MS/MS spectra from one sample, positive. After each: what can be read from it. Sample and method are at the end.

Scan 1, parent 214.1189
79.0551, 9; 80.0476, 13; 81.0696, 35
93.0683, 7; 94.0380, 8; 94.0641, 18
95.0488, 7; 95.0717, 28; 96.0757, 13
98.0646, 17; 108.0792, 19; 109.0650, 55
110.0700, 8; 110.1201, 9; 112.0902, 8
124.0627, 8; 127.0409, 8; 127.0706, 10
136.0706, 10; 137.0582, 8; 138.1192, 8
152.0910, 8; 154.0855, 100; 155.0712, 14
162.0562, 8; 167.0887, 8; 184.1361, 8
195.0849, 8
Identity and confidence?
Tentative composition C9H16N3O3+. (p = 0.66). tR 1.3 min.

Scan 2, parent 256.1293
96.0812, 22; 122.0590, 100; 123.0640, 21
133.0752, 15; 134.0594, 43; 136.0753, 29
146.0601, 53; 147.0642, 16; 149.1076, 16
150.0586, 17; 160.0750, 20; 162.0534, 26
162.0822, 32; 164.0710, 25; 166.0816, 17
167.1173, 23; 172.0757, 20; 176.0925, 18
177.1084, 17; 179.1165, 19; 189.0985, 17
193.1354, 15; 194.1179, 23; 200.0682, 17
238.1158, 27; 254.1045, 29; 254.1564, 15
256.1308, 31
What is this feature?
Tentative composition C11H18N3O4+. A better scan would help confirm this. tR 1.3 min.

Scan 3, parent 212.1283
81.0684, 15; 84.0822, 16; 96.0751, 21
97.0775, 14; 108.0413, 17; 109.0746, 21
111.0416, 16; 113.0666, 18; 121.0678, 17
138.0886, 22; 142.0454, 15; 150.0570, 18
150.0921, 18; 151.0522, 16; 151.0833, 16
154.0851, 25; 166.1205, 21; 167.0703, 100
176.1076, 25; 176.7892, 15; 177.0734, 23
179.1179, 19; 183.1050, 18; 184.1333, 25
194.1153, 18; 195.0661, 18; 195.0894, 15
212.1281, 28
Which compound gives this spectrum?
Composition C11H18NO3+; not identified further. Some main peaks are unassigned, so the spectrum may be mixed. tR 1.4 min.

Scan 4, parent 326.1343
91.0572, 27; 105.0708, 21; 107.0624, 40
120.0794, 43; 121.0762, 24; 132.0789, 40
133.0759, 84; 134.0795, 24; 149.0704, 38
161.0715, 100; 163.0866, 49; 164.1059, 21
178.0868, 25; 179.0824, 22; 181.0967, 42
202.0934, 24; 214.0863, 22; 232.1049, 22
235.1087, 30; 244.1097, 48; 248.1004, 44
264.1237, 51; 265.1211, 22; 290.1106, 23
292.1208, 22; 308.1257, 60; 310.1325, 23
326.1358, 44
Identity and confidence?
Tentative composition C14H20N3O6+. (p = 0.56). tR 1.4 min.

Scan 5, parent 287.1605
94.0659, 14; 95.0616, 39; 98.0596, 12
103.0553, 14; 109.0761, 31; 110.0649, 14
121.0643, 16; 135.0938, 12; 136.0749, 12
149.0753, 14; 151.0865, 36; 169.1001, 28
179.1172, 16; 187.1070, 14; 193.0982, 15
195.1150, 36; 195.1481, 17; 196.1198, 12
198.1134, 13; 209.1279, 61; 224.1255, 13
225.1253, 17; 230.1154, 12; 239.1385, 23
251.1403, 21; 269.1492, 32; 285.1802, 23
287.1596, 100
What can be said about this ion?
Precursor loses H2O to 269.1492, 2 H2O to 251.1403. Small ions: 109.0761 C6H9N2+, 103.0553 C8H7+, 94.0659 C6H8N+. tR 1.5 min.

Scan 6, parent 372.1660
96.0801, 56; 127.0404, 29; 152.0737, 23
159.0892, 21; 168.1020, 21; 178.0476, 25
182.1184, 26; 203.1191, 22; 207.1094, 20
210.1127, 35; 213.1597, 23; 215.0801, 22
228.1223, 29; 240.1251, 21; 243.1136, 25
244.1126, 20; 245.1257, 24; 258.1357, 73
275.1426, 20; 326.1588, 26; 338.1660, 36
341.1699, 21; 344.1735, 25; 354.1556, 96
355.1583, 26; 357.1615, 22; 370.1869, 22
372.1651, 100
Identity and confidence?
Tentative composition C18H22N5O4+. (p = 0.54). tR 1.5 min.

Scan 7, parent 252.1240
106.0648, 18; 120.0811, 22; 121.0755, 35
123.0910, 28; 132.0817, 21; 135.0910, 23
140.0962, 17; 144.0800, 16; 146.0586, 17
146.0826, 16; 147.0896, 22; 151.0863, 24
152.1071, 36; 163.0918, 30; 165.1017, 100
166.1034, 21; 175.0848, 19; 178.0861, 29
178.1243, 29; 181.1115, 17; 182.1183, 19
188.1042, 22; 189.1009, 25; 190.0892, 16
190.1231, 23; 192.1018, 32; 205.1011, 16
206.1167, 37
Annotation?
Fragments: 206.1167 C12H16NO2+, 192.1018 C11H14NO2+, 190.1231 C12H16NO+, 178.0861 C10H12NO2+, 152.1071 C9H14NO+, 120.0811 C8H10N+. Tentative composition C13H18NO4+. tR 1.5 min.

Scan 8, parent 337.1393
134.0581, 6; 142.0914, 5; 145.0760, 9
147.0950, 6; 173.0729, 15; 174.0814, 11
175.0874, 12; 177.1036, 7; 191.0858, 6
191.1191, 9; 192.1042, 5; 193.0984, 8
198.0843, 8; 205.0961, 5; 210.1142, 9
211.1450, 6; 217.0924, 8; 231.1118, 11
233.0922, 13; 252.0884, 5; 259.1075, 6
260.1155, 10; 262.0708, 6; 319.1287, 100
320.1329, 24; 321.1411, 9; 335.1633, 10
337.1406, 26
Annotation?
Tentative composition C16H21N2O6+. (p = 0.57). tR 1.5 min.

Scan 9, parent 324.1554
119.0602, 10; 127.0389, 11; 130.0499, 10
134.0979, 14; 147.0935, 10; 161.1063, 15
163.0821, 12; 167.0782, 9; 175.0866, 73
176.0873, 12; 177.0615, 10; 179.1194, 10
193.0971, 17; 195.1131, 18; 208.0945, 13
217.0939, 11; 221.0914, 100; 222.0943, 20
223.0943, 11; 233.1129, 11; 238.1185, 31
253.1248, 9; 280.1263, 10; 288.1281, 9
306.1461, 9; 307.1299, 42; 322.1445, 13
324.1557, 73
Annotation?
Likely formula C15H21N3O5 ([M+H]+, ion C15H22N3O5+). (p = 0.82). tR 1.6 min.

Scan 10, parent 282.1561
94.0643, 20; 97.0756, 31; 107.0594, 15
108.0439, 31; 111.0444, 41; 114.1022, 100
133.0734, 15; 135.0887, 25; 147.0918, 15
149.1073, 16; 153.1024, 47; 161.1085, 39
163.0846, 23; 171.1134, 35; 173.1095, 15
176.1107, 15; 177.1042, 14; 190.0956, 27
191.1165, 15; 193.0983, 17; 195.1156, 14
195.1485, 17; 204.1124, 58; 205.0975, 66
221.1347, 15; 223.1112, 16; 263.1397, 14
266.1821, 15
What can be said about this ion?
Ranked ion formulas (unconfirmed): C12H20N5O3+ 0.27. Small ions: 97.0756 C5H9N2+. tR 1.6 min.

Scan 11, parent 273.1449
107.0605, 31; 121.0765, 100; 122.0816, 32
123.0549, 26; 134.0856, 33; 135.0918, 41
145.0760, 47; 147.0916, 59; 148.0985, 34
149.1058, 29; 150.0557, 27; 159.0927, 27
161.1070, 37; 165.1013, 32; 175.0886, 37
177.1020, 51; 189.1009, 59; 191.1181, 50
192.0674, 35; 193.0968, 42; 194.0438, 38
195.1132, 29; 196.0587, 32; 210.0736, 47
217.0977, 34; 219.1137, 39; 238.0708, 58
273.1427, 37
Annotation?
Main product ions: 189.1009 C11H13N2O+, 147.0916 C9H11N2+, 121.0765 C7H9N2+. Tentative composition C12H21N2O5+. (p = 0.54). tR 1.6 min.

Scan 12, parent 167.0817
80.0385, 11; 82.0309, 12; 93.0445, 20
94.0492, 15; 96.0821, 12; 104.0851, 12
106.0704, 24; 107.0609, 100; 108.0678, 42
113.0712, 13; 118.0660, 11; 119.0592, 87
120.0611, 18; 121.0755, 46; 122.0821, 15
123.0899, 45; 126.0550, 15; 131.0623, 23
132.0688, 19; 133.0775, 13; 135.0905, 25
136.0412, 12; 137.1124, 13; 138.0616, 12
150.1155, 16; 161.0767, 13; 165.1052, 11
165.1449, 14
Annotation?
Main product ions: 126.0550 C6H8NO2+, 121.0755 C7H9N2+, 119.0592 C7H7N2+, 113.0712 C5H9N2O+, 107.0609 C6H7N2+, 93.0445 C5H5N2+. Likely formula C8H10N2O2 ([M+H]+, ion C8H11N2O2+). tR 1.6 min.

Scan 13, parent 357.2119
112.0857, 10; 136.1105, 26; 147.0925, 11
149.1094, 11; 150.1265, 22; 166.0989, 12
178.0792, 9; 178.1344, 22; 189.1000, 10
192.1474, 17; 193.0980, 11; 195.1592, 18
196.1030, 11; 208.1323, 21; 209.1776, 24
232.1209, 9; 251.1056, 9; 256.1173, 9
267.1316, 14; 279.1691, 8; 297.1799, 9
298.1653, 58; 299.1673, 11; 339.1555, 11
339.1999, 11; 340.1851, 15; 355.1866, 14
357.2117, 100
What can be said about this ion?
Precursor loses NH3 to 340.1851, H2O to 339.1999, C6H10O5 to 195.1592. tR 1.6 min.

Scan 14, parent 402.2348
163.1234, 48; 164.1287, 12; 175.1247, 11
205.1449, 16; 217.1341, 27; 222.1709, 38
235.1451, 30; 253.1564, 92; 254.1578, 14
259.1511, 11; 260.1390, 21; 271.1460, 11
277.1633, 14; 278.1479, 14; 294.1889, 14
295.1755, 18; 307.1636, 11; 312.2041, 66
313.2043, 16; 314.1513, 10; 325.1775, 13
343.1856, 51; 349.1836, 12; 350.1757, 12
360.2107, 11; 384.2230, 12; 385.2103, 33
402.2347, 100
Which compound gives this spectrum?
Main product ions: 385.2103 C17H29N4O6+, 343.1856 C16H27N2O6+, 235.1451 C13H19N2O2+, 163.1234 C10H15N2+. Likely formula C17H31N5O6 ([M+H]+, ion C17H32N5O6+). (p = 0.77). tR 1.7 min.

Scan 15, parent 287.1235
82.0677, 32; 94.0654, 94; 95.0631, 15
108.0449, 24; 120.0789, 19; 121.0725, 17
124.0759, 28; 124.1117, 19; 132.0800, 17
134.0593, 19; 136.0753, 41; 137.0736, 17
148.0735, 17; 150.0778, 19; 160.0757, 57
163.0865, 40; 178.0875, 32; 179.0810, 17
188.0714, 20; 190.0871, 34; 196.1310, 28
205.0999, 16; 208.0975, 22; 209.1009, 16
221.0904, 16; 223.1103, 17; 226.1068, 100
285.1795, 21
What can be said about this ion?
Tentative composition C12H19N2O6+. (p = 0.57). tR 1.7 min.
Ranked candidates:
- 19% NC(=O)C1CC=CC1=NC1C(O)OC(CO)C(O)C1O as [M+H]+
- 4% 6-anilino-3,4,5-trihydroxyoxane-2-carboxylic acid, O=C(O)C1OC(Nc2ccccc2)C(O)C(O)C1O as [M+NH4]+
- 77% other

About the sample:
Source: Solanum tuberosum
Mass spectrometer: maXis Impact
This injection: strain: All Red; method: C18 reversed-phase, positive polarity, maXis Impact; treatment: Chips; material: potato tuber; flesh color: Red
Study: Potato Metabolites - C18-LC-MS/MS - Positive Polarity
